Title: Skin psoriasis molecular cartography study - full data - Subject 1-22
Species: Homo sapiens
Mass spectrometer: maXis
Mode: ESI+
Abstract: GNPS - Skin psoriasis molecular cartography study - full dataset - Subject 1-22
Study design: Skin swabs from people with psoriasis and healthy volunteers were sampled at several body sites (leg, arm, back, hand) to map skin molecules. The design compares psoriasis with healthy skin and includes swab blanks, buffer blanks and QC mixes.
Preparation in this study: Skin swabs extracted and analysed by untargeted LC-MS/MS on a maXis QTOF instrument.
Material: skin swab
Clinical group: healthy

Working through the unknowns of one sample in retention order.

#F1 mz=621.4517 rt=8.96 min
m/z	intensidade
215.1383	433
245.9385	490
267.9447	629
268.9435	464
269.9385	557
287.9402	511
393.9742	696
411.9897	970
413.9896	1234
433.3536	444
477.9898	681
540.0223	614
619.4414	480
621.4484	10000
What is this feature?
Tentative composition C38H62NaO5+. This ion alone may not settle the call.

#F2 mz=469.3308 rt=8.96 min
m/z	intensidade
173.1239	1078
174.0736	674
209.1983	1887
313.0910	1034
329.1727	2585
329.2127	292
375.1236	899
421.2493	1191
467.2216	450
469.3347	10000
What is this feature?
Tentative composition C30H45O4+.

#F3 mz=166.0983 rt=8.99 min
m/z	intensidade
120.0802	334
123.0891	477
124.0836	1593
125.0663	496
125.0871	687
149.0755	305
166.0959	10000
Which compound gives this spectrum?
Tentative composition C8H12N3O+. This scan alone may not settle the call.

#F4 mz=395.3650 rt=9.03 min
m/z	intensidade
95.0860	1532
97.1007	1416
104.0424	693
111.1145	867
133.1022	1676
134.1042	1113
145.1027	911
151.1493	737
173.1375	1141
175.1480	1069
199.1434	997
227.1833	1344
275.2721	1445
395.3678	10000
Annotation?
Tentative composition C27H48Na+. This scan alone may not settle the call.

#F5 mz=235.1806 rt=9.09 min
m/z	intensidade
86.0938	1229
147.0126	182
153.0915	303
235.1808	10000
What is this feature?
Ion C14H23N2O+, likely [M+H]+ of C14H22N2O; structure open.

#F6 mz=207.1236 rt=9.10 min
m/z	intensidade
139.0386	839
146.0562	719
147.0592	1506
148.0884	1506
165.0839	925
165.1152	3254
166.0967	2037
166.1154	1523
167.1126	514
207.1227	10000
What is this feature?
Tentative composition C10H15N4O+.

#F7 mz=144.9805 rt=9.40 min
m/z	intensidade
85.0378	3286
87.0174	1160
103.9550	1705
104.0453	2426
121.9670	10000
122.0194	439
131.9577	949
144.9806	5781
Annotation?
Tentative composition C2H7ClO3P+. This scan alone may not settle the call. Much of the strong signal is not assigned to this ion.

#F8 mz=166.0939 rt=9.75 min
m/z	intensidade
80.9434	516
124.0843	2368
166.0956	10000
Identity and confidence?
Tentative composition C6H13N3NaO+. This scan alone may not settle the call. (p = 0.64).
Fragment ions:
  166.0956 C6H13N3NaO+ precursor
  124.0843 C4H11N3Na+ (C2H2O lost)

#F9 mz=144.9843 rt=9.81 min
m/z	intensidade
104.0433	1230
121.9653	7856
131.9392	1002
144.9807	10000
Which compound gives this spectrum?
Likely inorganic or metal-containing ion. This scan alone may not settle the call. (p = 0.64)

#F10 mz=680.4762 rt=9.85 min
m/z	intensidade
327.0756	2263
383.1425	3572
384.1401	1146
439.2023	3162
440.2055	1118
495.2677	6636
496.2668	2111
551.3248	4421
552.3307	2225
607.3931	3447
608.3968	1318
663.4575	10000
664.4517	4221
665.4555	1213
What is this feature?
Tentative composition C42H67NO4P+. Likely class: Organic phosphoric acids and derivatives. (p = 0.86).
Fragment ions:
  664.4517 C41H63NO4P+ (CH4 lost)
  663.4575 C42H64O4P+ (NH3 lost)
  607.3931 C38H56O4P+ (C4H11N lost)
  551.3248 C34H48O4P+
  495.2677 C30H40O4P+
  439.2023 C26H32O4P+
  383.1425 C22H24O4P+
  327.0756 C18H16O4P+

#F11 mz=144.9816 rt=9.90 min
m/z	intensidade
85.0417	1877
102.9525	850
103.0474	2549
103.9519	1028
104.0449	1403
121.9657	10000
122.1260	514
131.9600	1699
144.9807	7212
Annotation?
Tentative composition C2H7ClO3P+. This scan alone may not settle the call. Much of the strong signal is not assigned to this ion.

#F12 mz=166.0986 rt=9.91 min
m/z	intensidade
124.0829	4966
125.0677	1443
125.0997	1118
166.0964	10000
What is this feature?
Tentative composition C8H12N3O+. This scan alone may not settle the call.
